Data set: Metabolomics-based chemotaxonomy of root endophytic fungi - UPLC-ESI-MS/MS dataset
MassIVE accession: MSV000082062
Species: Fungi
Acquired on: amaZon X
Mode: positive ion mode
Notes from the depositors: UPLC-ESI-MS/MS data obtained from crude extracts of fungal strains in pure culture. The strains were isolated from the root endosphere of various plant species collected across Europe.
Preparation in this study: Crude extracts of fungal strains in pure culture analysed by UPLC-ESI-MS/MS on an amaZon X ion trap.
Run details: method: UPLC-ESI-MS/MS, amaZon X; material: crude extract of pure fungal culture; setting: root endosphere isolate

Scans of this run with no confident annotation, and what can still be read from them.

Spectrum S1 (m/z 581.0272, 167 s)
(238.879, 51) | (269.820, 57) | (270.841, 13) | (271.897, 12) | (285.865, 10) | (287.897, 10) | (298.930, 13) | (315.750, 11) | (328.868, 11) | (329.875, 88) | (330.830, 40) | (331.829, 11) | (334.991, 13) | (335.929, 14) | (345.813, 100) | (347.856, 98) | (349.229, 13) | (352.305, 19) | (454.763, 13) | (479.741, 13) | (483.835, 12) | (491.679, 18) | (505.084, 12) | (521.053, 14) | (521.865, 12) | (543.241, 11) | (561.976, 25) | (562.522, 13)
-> Likely inorganic or metal-containing ion.

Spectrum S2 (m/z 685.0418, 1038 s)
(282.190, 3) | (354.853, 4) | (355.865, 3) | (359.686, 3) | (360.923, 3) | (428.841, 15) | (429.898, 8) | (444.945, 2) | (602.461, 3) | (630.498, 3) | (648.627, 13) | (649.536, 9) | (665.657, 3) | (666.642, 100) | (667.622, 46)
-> Likely inorganic or metal-containing ion.
